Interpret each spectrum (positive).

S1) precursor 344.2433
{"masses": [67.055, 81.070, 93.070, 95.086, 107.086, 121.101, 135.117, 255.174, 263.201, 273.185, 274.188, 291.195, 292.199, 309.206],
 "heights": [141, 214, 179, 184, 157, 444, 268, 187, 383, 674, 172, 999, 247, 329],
 "assignment": ["C5H7+", "C6H9+", "C7H9+", "C7H11+", "C8H11+", "C9H13+", "C10H15+", "", "C17H27O2+ (loss of CH7NO3)", "C18H25O2+ (loss of H9NO3)", "", "", "", ""]}
Assignment: Likely formula C18H30O5 ([M+NH4]+, ion C18H34NO5+). It comes off at 4.4 min.

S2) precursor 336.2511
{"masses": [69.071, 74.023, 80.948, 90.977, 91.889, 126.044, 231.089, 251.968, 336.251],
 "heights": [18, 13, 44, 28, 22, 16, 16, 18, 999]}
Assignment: Ion formula C18H35NNaO3+; adduct and structure open. This scan alone may not settle the call. It comes off at 4.4 min.

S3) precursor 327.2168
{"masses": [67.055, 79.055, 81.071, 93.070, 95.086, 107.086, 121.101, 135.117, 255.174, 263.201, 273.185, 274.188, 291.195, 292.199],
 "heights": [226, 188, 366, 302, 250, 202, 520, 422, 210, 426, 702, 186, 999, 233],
 "assignment": ["C5H7+", "C6H7+", "C6H9+", "C7H9+", "C7H11+", "C8H11+", "C9H13+", "C10H15+", "", "C17H27O2+ (loss of CH2O2 + H2O)", "C18H25O2+ (loss of 3 H2O)", "", "", ""]}
Assignment: Likely formula C18H30O5 ([M+H]+, ion C18H31O5+). It comes off at 4.4 min.

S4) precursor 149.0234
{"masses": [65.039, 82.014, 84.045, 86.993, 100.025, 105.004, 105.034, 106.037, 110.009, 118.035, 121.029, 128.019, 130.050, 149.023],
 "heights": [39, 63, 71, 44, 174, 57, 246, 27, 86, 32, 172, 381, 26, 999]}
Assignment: Ion formula C8H5O3+; adduct and structure open. It comes off at 4.4 min.

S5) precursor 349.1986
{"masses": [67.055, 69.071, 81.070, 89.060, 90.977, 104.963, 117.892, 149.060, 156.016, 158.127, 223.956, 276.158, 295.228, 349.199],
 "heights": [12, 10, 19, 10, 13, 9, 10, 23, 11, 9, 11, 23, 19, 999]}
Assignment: Ion formula C18H30NaO5+; adduct and structure open. Another ion of the same compound would help confirm this. It comes off at 4.4 min.

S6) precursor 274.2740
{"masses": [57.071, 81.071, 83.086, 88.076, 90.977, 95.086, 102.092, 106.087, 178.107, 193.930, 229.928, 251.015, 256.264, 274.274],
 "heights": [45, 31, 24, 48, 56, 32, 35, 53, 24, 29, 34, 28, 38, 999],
 "assignment": ["C4H9+", "C6H9+", "C6H11+", "C4H10NO+", "", "C7H11+", "C5H12NO+", "C4H12NO2+", "", "", "", "", "C16H34NO+ (loss of H2O)", "C16H36NO2+ precursor"]}
Assignment: Ion formula C16H36NO2+; adduct and structure open. It comes off at 4.5 min.

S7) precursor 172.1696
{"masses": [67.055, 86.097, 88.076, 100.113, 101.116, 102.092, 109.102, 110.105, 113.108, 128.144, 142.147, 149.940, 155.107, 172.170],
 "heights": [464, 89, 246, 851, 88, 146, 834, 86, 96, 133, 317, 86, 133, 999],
 "assignment": ["C5H7+", "C5H12N+ (loss of C5H10O)", "C4H10NO+ (loss of C6H12)", "C6H14N+ (loss of C4H8O)", "", "C5H12NO+ (loss of C5H10)", "C8H13+ (loss of C2H9NO)", "", "", "C8H18N+ (loss of C2H4O)", "", "", "", "C10H22NO+ precursor"]}
Assignment: Likely formula C10H21NO ([M+H]+, ion C10H22NO+). It comes off at 4.5 min.

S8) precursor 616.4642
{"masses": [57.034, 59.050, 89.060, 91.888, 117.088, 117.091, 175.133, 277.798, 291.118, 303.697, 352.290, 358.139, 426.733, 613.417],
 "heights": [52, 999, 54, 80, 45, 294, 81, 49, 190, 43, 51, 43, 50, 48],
 "assignment": ["C3H5O+", "C3H7O+", "C4H9O2+ from *COC(C)CO", "", "", "C6H13O2+", "C9H19O3+", "", "", "", "", "", "", ""]}
Assignment: Likely PPG (10), CC(O)COC(C)COC(C)COC(C)COC(C)COC(C)COC(C)COC(C)COC(C)COC(C)CO (C30H62O11, [M+NH4]+). Class: Organooxygen compounds. It comes off at 4.5 min.
Structure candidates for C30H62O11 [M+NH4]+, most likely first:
  PPG (10), CC(O)COC(C)COC(C)COC(C)COC(C)COC(C)COC(C)COC(C)COC(C)COC(C)CO (0.83)
  something else (0.17)

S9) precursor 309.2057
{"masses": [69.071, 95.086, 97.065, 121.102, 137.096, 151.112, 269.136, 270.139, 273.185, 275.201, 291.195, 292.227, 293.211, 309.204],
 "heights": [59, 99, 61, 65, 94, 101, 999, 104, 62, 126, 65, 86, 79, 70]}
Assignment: Ion formula C18H29O4+; adduct and structure open. This scan alone may not settle the call. Some main peaks are unassigned, so the spectrum may be mixed. It comes off at 4.5 min.

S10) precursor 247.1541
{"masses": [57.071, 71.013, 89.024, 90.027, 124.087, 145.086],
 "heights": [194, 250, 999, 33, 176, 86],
 "assignment": ["C4H9+", "C3H3O2+", "C3H5O3+", "", "", "C7H13O3+"]}
Assignment: [M+H]+ of C12H22O5; best candidate, uncertain: dibutyl (s)-malate, CCCCOC(=O)CC(O)C(=O)OCCCC. It comes off at 4.5 min.
Structure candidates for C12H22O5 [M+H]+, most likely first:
  dibutyl (s)-malate, CCCCOC(=O)CC(O)C(=O)OCCCC (0.67)
  something else (0.33)

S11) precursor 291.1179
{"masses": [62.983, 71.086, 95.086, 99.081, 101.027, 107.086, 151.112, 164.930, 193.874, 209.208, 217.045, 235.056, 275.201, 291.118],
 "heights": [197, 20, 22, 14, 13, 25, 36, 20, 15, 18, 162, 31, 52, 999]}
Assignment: Precursor loses C4H8 to 235.056. Fragments with one fitting formula: 151.112 C10H15O+, 107.086 C8H11+, 99.081 C6H11O+, 95.086 C7H11+. Formula: undetermined. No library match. It comes off at 4.5 min.

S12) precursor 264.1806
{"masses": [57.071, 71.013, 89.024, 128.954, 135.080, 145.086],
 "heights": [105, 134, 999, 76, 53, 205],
 "assignment": ["C4H9+ from *CCCC", "C3H3O2+", "C3H5O3+", "", "C9H11O+", "C7H13O3+"]}
Assignment: Likely dibutyl (s)-malate, CCCCOC(=O)CC(O)C(=O)OCCCC (C12H22O5, [M+NH4]+). It comes off at 4.5 min.
Structure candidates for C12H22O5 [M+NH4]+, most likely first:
  dibutyl (s)-malate, CCCCOC(=O)CC(O)C(=O)OCCCC (0.72)
  something else (0.28)

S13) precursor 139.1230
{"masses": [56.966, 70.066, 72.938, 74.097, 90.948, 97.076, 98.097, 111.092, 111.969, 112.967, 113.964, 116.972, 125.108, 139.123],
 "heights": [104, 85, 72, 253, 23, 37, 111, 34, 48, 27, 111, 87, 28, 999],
 "assignment": ["", "C4H8N+ (loss of C4H7N)", "", "C4H12N+ (loss of C4H3N)", "", "C5H9N2+ (loss of C3H6)", "C6H12N+ (loss of C2H3N)", "C6H11N2+ (loss of C2H4)", "", "", "", "", "C7H13N2+ (loss of CH2)", "C8H15N2+ precursor"]}
Assignment: Tentative composition C8H15N2+. This spectrum alone may not be enough to confirm it. It comes off at 4.5 min.

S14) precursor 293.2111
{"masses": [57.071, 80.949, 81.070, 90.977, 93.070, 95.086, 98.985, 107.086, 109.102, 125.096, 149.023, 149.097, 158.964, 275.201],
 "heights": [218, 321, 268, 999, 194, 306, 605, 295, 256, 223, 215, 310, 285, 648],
 "assignment": ["C4H9+", "", "C6H9+", "", "C7H9+", "C7H11+", "", "C8H11+", "C8H13+", "C8H13O+", "", "C10H13O+", "", "C18H27O2+ (loss of H2O)"]}
Assignment: Likely formula C18H28O3 ([M+H]+, ion C18H29O3+). It comes off at 4.5 min.

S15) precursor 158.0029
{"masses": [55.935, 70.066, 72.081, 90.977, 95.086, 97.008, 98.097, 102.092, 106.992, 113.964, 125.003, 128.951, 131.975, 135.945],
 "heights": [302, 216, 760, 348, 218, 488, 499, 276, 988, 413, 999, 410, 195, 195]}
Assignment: Formula: undetermined. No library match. It comes off at 4.6 min.

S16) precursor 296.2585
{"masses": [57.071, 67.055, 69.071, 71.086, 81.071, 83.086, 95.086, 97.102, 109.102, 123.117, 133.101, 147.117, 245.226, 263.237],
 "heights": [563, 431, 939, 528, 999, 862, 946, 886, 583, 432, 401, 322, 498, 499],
 "assignment": ["C4H9+", "C5H7+", "C5H9+", "C5H11+", "C6H9+", "C6H11+", "C7H11+", "C7H13+", "C8H13+", "C9H15+", "C10H13+", "C11H15+", "", ""]}
Assignment: Tentative composition C18H34NO2+. It comes off at 4.6 min.

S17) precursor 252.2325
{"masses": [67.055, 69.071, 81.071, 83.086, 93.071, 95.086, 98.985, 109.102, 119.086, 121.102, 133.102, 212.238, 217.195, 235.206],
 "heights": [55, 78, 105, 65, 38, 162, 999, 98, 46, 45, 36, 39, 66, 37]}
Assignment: Tentative composition C16H30NO+. Some main peaks are unassigned, so the spectrum may be mixed. It comes off at 4.6 min.

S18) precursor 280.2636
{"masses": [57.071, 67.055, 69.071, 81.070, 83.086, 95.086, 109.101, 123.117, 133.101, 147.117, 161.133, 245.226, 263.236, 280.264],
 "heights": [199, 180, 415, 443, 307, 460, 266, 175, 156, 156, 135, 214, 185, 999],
 "assignment": ["C4H9+", "C5H7+", "C5H9+", "C6H9+", "C6H11+", "C7H11+", "C8H13+", "C9H15+", "C10H13+", "C11H15+", "", "C18H29+ (loss of H2O + NH3)", "", "C18H34NO+ precursor"]}
Assignment: A weak lead: FA 18:2 amide, C18H33NO, [M+H]+. It comes off at 4.6 min.

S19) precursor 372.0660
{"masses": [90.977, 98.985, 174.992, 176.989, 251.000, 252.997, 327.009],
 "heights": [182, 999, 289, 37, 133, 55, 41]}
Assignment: Reads as inorganic or metal-containing ion. This scan alone may not settle the call. It comes off at 4.6 min.

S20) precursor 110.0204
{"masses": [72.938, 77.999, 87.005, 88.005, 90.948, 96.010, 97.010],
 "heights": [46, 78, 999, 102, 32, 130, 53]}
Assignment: Likely magnesium adduct ion: MgC2H4N3O+. This scan alone may not settle the call. It comes off at 4.6 min.

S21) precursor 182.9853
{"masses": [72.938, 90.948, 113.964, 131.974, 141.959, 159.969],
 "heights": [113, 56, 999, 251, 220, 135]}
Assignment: Reads as inorganic or metal-containing ion. It comes off at 4.6 min.

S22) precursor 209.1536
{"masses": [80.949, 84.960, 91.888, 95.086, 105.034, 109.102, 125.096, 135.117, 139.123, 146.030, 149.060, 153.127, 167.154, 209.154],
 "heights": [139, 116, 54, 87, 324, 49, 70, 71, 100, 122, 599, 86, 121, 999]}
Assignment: Tentative composition C13H21O2+. It comes off at 4.6 min.

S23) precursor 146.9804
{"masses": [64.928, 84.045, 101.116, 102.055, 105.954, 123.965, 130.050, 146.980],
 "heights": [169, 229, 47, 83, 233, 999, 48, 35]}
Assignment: Reads as inorganic or metal-containing ion. It comes off at 4.7 min.

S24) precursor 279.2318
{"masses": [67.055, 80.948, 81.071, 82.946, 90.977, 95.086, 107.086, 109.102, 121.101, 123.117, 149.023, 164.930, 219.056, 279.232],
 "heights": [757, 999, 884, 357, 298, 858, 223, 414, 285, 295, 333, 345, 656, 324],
 "assignment": ["C5H7+", "", "C6H9+", "", "", "C7H11+", "C8H11+", "C8H13+", "C9H13+", "C9H15+", "", "", "", "C18H31O2+ precursor"]}
Assignment: Ion formula C18H31O2+; adduct and structure open. Class: Fatty Acyls. It comes off at 4.7 min.

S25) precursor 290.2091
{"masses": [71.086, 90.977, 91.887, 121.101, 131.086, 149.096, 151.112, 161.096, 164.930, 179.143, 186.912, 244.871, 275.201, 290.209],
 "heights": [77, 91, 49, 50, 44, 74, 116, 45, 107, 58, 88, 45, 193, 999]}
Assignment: Tentative composition C16H29NNaO2+. This scan alone may not settle the call. It comes off at 4.7 min.

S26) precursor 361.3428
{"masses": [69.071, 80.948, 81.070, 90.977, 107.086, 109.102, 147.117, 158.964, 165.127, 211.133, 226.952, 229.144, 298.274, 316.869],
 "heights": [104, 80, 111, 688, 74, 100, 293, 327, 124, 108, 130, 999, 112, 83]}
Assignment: Fragments with one fitting formula: 109.102 C8H13+, 107.086 C8H11+, 81.070 C6H9+. Formula: undetermined. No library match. It comes off at 4.7 min.

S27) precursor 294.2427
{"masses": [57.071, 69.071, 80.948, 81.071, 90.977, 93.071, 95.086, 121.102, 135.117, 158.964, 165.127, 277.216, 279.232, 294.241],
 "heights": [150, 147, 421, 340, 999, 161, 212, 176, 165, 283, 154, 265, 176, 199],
 "assignment": ["C4H9+", "C5H9+", "", "C6H9+", "", "C7H9+", "C7H11+", "C9H13+", "C10H15+", "", "C11H17O+", "C18H29O2+ (loss of NH3)", "", "C18H32NO2+ precursor"]}
Assignment: Tentative composition C18H32NO2+. It comes off at 4.7 min.

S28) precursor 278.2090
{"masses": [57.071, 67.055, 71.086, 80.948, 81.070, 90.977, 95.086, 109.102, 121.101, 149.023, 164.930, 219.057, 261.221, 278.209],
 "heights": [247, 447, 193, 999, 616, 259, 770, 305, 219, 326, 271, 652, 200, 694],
 "assignment": ["C4H9+", "C5H7+", "C5H11+", "", "C6H9+", "", "C7H11+", "C8H13+", "C9H13+", "", "", "", "", "C15H29NNaO2+ precursor"]}
Assignment: Ion formula C15H29NNaO2+; adduct and structure open. Another ion of the same compound would help confirm this. It comes off at 4.7 min.

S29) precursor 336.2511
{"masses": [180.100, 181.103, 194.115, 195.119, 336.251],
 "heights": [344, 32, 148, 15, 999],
 "assignment": ["C8H15NNaO2+", "", "C9H17NNaO2+", "", "C18H35NNaO3+ precursor"]}
Assignment: Tentative composition C18H35NNaO3+. This scan alone may not settle the call. It comes off at 4.7 min.
Structure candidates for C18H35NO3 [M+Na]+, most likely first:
  N-palmitoylglycine, CCCCCCCCCCCCCCCC(=O)NCC(=O)O (0.33)
  9-(nonanoylamino)nonanoic Acid, CCCCCCCCC(=O)NCCCCCCCCC(=O)O (0.04)
  something else (0.63)

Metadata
Sample origin: Homo sapiens
Mass spectrometer: Q Exactive
Study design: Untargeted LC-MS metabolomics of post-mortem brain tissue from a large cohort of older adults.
Sample metadata: material: brain tissue
Data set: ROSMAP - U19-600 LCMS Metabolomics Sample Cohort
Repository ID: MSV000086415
